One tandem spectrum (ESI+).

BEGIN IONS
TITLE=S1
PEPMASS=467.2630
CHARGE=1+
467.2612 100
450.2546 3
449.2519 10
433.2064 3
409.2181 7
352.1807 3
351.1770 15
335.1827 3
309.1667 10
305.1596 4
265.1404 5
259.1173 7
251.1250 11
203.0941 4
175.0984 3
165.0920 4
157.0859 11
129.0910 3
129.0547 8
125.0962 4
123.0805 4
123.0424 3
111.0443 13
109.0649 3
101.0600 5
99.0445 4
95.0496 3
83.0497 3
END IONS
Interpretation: Best ion formula, uncertain: C23H40NaO8+. This scan alone may not settle the call. Estimated probability 0.70. Eluted at 3.3 min.
Peak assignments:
- 83.0497 = C5H7O+
- 95.0496 = C6H7O+
- 99.0445 = C5H7O2+
- 101.0600 = C5H9O2+
- 109.0649 = C7H9O+
- 111.0443 = C6H7O2+
- 123.0424 = C5H8NaO2+
- 129.0547 = C6H9O3+
- 129.0910 = C7H13O2+
- 157.0859 = C8H13O3+
- 165.0920 = C10H13O2+
- 251.1250 = C12H20NaO4+
- 259.1173 = C12H19O6+
- 265.1404 = C13H22NaO4+
- 305.1596 = C14H25O7+ (C9H15NaO lost)
- 309.1667 = C15H26NaO5+ (C8H14O3 lost)
- 335.1827 = C17H28NaO5+ (C6H12O3 lost)
- 351.1770 = C17H28NaO6+ (C6H12O2 lost)
- 409.2181 = C20H34NaO7+ (C3H6O lost)
- 449.2519 = C23H38NaO7+ (H2O lost)
- 467.2612 = C23H40NaO8+ precursor

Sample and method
Species: Homo sapiens
Mass spectrometer: Q Exactive
Material: skin swab
Data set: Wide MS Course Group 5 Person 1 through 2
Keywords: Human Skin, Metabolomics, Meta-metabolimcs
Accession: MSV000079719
